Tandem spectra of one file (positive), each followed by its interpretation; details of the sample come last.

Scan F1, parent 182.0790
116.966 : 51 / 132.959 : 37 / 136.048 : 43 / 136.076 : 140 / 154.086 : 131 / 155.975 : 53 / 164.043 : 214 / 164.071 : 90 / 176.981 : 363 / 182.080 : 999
Best ion formula, uncertain: C7H13NNaO3+. The call may need more than this one scan. Retention 417 s.

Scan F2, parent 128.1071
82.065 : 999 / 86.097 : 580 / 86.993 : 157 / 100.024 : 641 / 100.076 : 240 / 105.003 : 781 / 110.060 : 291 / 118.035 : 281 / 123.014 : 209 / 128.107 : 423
The ion is C7H14NO+. Retention 418 s.

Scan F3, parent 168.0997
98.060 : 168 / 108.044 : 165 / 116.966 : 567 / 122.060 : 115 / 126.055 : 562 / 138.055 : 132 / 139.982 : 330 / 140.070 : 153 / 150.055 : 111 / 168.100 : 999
The ion is C7H15NNaO2+. Another ion of the same compound would help confirm this. Some main peaks are unassigned, so the spectrum may be mixed. Retention 438 s.

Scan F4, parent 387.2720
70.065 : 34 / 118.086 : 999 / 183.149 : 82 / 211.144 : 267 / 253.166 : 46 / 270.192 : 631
Best ion formula, uncertain: C17H35N6O4+. (p = 0.64). Retention 441 s.
Peak assignments: 118.086 = C5H12NO2+ | 183.149 = C10H19N2O+ | 211.144 = C11H19N2O2+ (loss of C6H16N4O2) | 253.166 = C12H21N4O2+ (loss of C5H14N2O2) | 270.192 = C12H24N5O2+ (loss of C5H11NO2)

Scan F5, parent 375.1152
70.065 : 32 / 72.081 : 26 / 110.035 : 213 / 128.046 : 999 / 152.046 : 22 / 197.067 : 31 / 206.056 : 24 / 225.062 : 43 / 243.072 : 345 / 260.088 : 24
[M+H]+ of C13H18N4O9; a weak lead is Nc1c(C(=O)NC(CC(=O)O)C(=O)O)ncn1C1OC(CO)C(O)C1O or something close to it. Class: Purine nucleosides. (p = 0.52). Retention 442 s.
Peak assignments: 110.035 = C4H4N3O+ | 128.046 = C4H6N3O2+ | 225.062 = C8H9N4O4+ (loss of C5H10O5) | 243.072 = C8H11N4O5+ (loss of C5H8O4)
Possible structures for C13H18N4O9 [M+H]+ (probability): Nc1c(C(=O)NC(CC(=O)O)C(=O)O)ncn1C1OC(CO)C(O)C1O 0.43 | not listed 0.57

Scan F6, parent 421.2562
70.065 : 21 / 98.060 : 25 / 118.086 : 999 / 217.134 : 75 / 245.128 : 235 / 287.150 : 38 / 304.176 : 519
Small ions: 118.086 C5H12NO2+. Retention 446 s.

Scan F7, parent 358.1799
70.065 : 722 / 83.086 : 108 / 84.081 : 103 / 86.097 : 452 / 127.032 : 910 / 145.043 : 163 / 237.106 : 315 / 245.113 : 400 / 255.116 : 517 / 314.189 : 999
Best ion formula, uncertain: C16H28N3O4S+. (p = 0.53). Retention 448 s.
Peak assignments: 70.065 = C4H8N+ | 83.086 = C6H11+ | 84.081 = C5H10N+ | 86.097 = C5H12N+ | 127.032 = C5H7N2S+ | 145.043 = C5H9N2OS+ | 237.106 = C12H17N2OS+ (loss of C4H11NO3) | 255.116 = C12H19N2O2S+ (loss of C4H9NO2) | 314.189 = C15H28N3O2S+ (loss of CO2)

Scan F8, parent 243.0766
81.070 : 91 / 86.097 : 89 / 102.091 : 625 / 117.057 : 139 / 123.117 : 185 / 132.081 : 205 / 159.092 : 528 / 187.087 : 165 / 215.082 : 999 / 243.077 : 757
Best ion formula, uncertain: C13H11N2O3+. (p = 0.80). Retention 448 s.
Peak assignments: 117.057 = C8H7N+• | 159.092 = C10H11N2+ (loss of C3O3) | 187.087 = C11H11N2O+ (loss of C2O2) | 215.082 = C12H11N2O2+ (loss of CO) | 243.077 = C13H11N2O3+ (precursor)

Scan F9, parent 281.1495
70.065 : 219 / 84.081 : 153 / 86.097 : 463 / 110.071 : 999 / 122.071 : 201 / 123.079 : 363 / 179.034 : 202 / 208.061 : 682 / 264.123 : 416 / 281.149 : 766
Losses from the precursor: NH3 to 264.123. Small ions: 122.071 C6H8N3+, 110.071 C5H8N3+, 86.097 C5H12N+, 84.081 C5H10N+, 70.065 C4H8N+. Retention 449 s.

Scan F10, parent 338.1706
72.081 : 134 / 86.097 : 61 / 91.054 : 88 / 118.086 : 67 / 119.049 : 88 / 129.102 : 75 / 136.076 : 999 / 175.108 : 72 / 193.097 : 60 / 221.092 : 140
[M+H]+ of C16H23N3O5; a weak lead is Gly-Tyr-Val, CC(C)C(NC(=O)C(Cc1ccc(O)cc1)NC(=O)CN)C(=O)O or something close to it. (p = 0.51). Retention 458 s.
Peak assignments: 72.081 = C4H10N+ | 86.097 = C5H12N+ | 91.054 = C7H7+ | 118.086 = C5H12NO2+ | 119.049 = C8H7O+ | 129.102 = C6H13N2O+ | 136.076 = C8H10NO+ | 175.108 = C7H15N2O3+ (loss of C9H9NO2) | 193.097 = C10H13N2O2+ (loss of C6H11NO3) | 221.092 = C11H13N2O3+ (loss of C5H11NO2)
Possible structures for C16H23N3O5 [M+H]+ (probability): Gly-Tyr-Val, CC(C)C(NC(=O)C(Cc1ccc(O)cc1)NC(=O)CN)C(=O)O 0.43 | Tyr-Gly-Val, CC(C)C(NC(=O)CNC(=O)C(N)Cc1ccc(O)cc1)C(=O)O 0.03 | not listed 0.54

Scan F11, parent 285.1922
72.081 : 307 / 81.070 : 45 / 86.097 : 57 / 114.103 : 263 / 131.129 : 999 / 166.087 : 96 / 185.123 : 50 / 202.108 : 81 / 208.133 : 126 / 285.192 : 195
Likely formula C13H24N4O3 ([M+H]+, ion C13H25N4O3+). (p = 0.74). Retention 467 s.
Peak assignments: 72.081 = C4H10N+ | 81.070 = C6H9+ | 86.097 = C5H12N+ (loss of C8H13N3O3) | 114.103 = C5H12N3+ (loss of C8H13NO3) | 131.129 = C5H15N4+ (loss of C8H10O3) | 166.087 = C9H12NO2+ (loss of C4H13N3O) | 208.133 = C12H18NO2+ (loss of CH7N3O) | 285.192 = C13H25N4O3+ (precursor)

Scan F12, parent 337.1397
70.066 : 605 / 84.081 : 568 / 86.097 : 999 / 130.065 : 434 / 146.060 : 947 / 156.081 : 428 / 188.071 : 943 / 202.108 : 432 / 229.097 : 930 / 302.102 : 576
Likely formula C16H20N2O6 ([M+H]+, ion C16H21N2O6+). (p = 0.74). Retention 468 s.
Peak assignments: 70.066 = C4H8N+ | 84.081 = C5H10N+ | 86.097 = C5H12N+ | 130.065 = C9H8N+ | 146.060 = C9H8NO+ (loss of C7H13NO5) | 156.081 = C11H10N+ (loss of C5H11NO6) | 188.071 = C11H10NO2+ (loss of C5H11NO4) | 202.108 = C9H16NO4+ (loss of C7H5NO2) | 229.097 = C13H13N2O2+ (loss of C3H8O4) | 302.102 = C16H16NO5+ (loss of H2O + NH3)

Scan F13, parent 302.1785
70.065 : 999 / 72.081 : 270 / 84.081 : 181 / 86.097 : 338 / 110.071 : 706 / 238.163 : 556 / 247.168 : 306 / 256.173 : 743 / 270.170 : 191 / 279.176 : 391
Best ion formula, uncertain: C15H28NO3S+. (p = 0.55). Retention 473 s.
Peak assignments: 70.065 = C4H8N+ | 72.081 = C4H10N+ | 84.081 = C5H10N+ | 86.097 = C5H12N+ | 238.163 = C14H24NS+ (loss of CH2O2 + H2O) | 256.173 = C14H26NOS+ (loss of CH2O2)

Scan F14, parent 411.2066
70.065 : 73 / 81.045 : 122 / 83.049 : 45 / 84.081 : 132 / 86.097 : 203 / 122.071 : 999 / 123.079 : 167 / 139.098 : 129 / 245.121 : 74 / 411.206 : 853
Small ions: 139.098 C6H11N4+, 122.071 C6H8N3+, 86.097 C5H12N+, 84.081 C5H10N+, 81.045 C4H5N2+, 70.065 C4H8N+. Candidate ion formulas, none certain: C19H31N4O4S+ (97% of fragment height). Retention 482 s.

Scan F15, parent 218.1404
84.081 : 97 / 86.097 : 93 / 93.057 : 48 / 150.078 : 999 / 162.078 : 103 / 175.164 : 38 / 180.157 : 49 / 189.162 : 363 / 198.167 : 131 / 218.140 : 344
Best ion formula, uncertain: C11H16N5+. The call may need more than this one scan. (p = 0.83). Retention 483 s.
Peak assignments: 84.081 = C5H10N+ (loss of C6H6N4) | 86.097 = C5H12N+ (loss of C6H4N4) | 150.078 = C6H8N5+ (loss of C5H8) | 162.078 = C7H8N5+ (loss of C4H8) | 218.140 = C11H16N5+ (precursor)
Possible structures for C11H15N5 [M+H]+ (probability): 7-methyl-N-(3-methylbut-2-enyl)purin-6-amine, CC(C)=CCNc1ncnc2ncn(C)c12 0.19 | 9-methyl-N-(3-methylbut-2-enyl)purin-6-amine, CC(C)=CCNc1ncnc2c1ncn2C 0.16 | not listed 0.65

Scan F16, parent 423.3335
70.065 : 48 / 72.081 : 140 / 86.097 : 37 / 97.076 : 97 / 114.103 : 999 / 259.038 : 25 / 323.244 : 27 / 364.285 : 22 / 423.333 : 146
Candidate ion formulas, none certain: C23H43N4O3+ (95% of fragment height). Top candidate: [M+H]+ of C23H42N4O3. Assuming C23H43N4O3+: assigned ions: 114.103 C5H12N3+, 97.076 C5H9N2+, 72.081 C4H10N+, 70.065 C4H8N+. Retention 485 s.

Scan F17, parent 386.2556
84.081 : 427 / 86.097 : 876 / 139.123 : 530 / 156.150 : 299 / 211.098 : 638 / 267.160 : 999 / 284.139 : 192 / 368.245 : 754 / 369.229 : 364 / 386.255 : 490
Best ion formula, uncertain: C21H32N5O2+. (p = 0.69). Retention 485 s.
Peak assignments: 84.081 = C5H10N+ | 86.097 = C5H12N+ | 139.123 = C8H15N2+ | 156.150 = C8H18N3+ | 211.098 = C12H11N4+ (loss of C9H21NO2) | 267.160 = C16H19N4+ (loss of C5H13NO2) | 284.139 = C16H18N3O2+ (loss of C5H14N2) | 368.245 = C21H30N5O+ (loss of H2O) | 369.229 = C21H29N4O2+ (loss of NH3) | 386.255 = C21H32N5O2+ (precursor)

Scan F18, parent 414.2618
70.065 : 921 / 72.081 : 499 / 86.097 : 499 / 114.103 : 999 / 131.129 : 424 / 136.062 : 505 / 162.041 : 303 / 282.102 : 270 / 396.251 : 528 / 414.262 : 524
Losses from the precursor: H2O to 396.251. Candidate ion formulas, none certain: C21H32N7O2+ (81% of fragment height). Top candidate: [M+H]+ of C21H31N7O2. Assuming C21H32N7O2+: main product ions: 396.251 C21H30N7O+, 162.041 C6H4N5O+, 136.062 C5H6N5+, 131.129 C5H15N4+, 114.103 C5H12N3+, 86.097 C5H12N+, 72.081 C4H10N+, 70.065 C4H8N+. Retention 487 s.

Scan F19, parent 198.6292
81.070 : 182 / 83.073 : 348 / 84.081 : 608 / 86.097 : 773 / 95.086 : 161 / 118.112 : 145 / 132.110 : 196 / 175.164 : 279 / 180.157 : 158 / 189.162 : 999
Unassigned. Retention 488 s.

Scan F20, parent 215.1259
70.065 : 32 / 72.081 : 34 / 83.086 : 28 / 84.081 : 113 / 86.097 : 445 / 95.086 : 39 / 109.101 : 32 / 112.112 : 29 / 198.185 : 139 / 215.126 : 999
Small ions: 112.112 C7H14N+, 109.101 C8H13+, 95.086 C7H11+, 86.097 C5H12N+, 84.081 C5H10N+, 72.081 C4H10N+, 70.065 C4H8N+. Retention 492 s.

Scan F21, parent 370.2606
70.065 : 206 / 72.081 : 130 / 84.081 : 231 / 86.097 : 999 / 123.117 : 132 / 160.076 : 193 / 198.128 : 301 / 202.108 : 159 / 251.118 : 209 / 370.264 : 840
Small ions: 123.117 C9H15+, 86.097 C5H12N+, 84.081 C5H10N+, 72.081 C4H10N+, 70.065 C4H8N+. Candidate ion formulas, none certain: C20H36NO5+ (73% of fragment height). Retention 492 s.

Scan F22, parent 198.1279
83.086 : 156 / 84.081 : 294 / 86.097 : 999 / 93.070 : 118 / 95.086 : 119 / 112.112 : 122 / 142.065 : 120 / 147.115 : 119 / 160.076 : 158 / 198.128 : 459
Best ion formula, uncertain: C14H16N+. Retention 495 s.

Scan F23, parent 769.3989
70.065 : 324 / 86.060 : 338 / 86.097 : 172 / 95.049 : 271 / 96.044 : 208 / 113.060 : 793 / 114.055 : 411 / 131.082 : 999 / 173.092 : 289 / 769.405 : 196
[M+H]+ of C35H56N6O13; a weak lead is desferricoprogen, CC(=O)NC(CCCN(O)C(=O)C=C(C)CCO)C(=O)OCCC(C)=CC(=O)N(O)CCCC1NC(=O)C(CCCN(O)C(=O)C=C(C)CCO)NC1=O or something close to it. Class: Carboxylic acids and derivatives. (p = 0.51). Retention 496 s.
Peak assignments: 70.065 = C4H8N+ | 86.060 = C4H8NO+ | 86.097 = C5H12N+ | 95.049 = C6H7O+ | 96.044 = C5H6NO+ | 113.060 = C6H9O2+ | 114.055 = C5H8NO2+ | 131.082 = C5H11N2O2+ | 173.092 = C7H13N2O3+ | 769.405 = C35H57N6O13+ (precursor)
Possible structures for C35H56N6O13 [M+H]+ (probability): desferricoprogen, CC(=O)NC(CCCN(O)C(=O)C=C(C)CCO)C(=O)OCCC(C)=CC(=O)N(O)CCCC1NC(=O)C(CCCN(O)C(=O)C=C(C)CCO)NC1=O 0.51 | CC(=O)NC(CCN(O)C(=O)C=C(C)CCO)CC(=O)OCCC(C)=CC(=O)N(O)CCCC1NC(=O)C(CCCN(O)C(=O)C=C(C)CCO)NC1=O 0.07 | not listed 0.42

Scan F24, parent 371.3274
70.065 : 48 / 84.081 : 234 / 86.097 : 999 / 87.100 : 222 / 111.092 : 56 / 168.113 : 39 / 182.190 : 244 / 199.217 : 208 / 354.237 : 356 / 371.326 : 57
Best ion formula, uncertain: C21H43N2O3+. (p = 0.80). Retention 498 s.
Peak assignments: 70.065 = C4H8N+ | 84.081 = C5H10N+ | 86.097 = C5H12N+ | 111.092 = C6H11N2+ | 182.190 = C12H24N+ (loss of C9H19NO3) | 199.217 = C12H27N2+ (loss of C9H16O3) | 371.326 = C21H43N2O3+ (precursor)

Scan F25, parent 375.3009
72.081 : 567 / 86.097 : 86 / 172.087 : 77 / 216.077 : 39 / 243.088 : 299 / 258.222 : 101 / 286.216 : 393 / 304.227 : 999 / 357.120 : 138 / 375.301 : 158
Likely formula C23H38N2O2 ([M+H]+, ion C23H39N2O2+). (p = 0.79). Retention 500 s.
Peak assignments: 72.081 = C4H10N+ | 86.097 = C5H12N+ | 258.222 = C18H28N+ (loss of C5H11NO2) | 286.216 = C19H28NO+ (loss of C4H11NO) | 304.227 = C19H30NO2+ (loss of C4H9N) | 375.301 = C23H39N2O2+ (precursor)
Possible structures for C23H38N2O2 [M+H]+ (probability): 2-decoxy-N-(2-pyrrolidin-1-ylethyl)benzamide, CCCCCCCCCCOc1ccccc1C(=O)NCCN1CCCC1 0.19 | not listed 0.81

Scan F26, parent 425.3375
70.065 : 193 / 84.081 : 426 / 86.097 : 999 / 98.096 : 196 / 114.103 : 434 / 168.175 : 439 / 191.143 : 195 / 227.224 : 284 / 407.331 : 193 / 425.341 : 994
Small ions: 168.175 C11H22N+, 114.103 C5H12N3+, 98.096 C6H12N+, 86.097 C5H12N+, 84.081 C5H10N+, 70.065 C4H8N+. Retention 500 s.

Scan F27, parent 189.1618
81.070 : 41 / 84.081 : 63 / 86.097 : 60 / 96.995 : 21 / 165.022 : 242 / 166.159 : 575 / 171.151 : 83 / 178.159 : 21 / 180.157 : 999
Small ions: 86.097 C5H12N+, 84.081 C5H10N+. Retention 502 s.

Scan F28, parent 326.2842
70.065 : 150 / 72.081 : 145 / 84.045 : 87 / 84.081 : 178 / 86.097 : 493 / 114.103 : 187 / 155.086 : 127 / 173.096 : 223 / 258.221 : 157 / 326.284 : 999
Losses from the precursor: C5H8 to 258.221. Small ions: 155.086 C12H11+, 86.097 C5H12N+, 84.081 C5H10N+, 84.045 C4H6NO+, 72.081 C4H10N+, 70.065 C4H8N+. Retention 504 s.

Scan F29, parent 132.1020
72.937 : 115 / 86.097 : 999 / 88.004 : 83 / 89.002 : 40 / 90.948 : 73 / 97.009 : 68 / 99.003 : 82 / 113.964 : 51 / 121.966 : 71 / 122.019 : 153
[M+H]+ of C6H13NO2; a weak lead is Leucine, CC(C)CC(N)C(=O)O or something close to it. Class: Carboxylic acids and derivatives. (p = 0.64). Retention 504 s.
Peak assignments: 86.097 = C5H12N+ (loss of CH2O2)
Possible structures for C6H13NO2 [M+H]+ (probability): Leucine, CC(C)CC(N)C(=O)O 0.64 | Isoleucine, CCC(C)C(N)C(=O)O 0.08 | not listed 0.28

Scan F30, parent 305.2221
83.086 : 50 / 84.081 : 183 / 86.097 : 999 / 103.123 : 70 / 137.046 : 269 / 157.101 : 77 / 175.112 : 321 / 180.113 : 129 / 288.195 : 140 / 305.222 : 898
Likely formula C18H28N2O2 ([M+H]+, ion C18H29N2O2+). (p = 0.80). Retention 506 s.
Peak assignments: 83.086 = C6H11+ | 84.081 = C5H10N+ | 86.097 = C5H12N+ | 103.123 = C5H15N2+ | 157.101 = C12H13+ (loss of C6H16N2O2) | 175.112 = C12H15O+ (loss of C6H14N2O) | 288.195 = C18H26NO2+ (loss of NH3) | 305.222 = C18H29N2O2+ (precursor)

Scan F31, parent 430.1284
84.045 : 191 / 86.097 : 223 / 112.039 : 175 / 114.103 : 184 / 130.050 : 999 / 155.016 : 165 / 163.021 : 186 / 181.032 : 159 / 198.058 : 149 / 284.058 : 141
Candidate ion formulas, none certain: C17H24N3O8S+ (100% of fragment height). Top candidate: [M+H]+ of C17H23N3O8S. Assuming C17H24N3O8S+: peaks explained: 284.058 C12H14NO5S+, 198.058 C9H12NO2S+, 181.032 C9H9O2S+, 163.021 C9H7OS+, 155.016 C7H7O2S+, 130.050 C5H8NO3+, 114.103 C5H12N3+, 112.039 C5H6NO2+, 86.097 C5H12N+, 84.045 C4H6NO+. Retention 506 s.

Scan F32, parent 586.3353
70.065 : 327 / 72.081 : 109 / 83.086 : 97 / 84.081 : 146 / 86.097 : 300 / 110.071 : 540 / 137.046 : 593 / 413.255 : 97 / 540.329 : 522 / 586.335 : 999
Best ion formula, uncertain: C29H44N7O6+. (p = 0.51). Retention 507 s.
Peak assignments: 70.065 = C4H8N+ | 72.081 = C4H10N+ | 83.086 = C6H11+ | 84.081 = C5H10N+ | 86.097 = C5H12N+ | 110.071 = C5H8N3+ | 137.046 = C5H5N4O+ | 413.255 = C23H33N4O3+ (loss of C6H11N3O3) | 540.329 = C28H42N7O4+ (loss of CH2O2) | 586.335 = C29H44N7O6+ (precursor)

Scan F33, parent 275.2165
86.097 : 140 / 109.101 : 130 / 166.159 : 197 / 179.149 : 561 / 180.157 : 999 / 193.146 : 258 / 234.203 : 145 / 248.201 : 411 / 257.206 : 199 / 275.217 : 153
Losses from the precursor: H2O to 257.206. Small ions: 86.097 C5H12N+. Retention 510 s.

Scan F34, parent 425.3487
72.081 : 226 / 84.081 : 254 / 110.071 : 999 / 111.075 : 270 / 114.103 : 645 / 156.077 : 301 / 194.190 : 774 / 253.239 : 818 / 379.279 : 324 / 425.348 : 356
Small ions: 156.077 C6H10N3O2+, 114.103 C5H12N3+, 110.071 C5H8N3+, 84.081 C5H10N+, 72.081 C4H10N+. Candidate ion formulas, none certain: C23H45N4O3+ (86% of fragment height). Retention 510 s.

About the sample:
Organism or sample type: Ampelomyces
Instrument: Q Exactive
Study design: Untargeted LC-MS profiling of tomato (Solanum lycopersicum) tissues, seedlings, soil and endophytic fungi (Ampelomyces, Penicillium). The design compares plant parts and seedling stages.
Material: fungal Mycelia
Method: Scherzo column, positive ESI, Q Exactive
Time: 24 h
Extract: methanol-water (1:1)
Dataset: Tomato Endophyte Positive Mode
Keywords: Tomato, Endophyte
Repository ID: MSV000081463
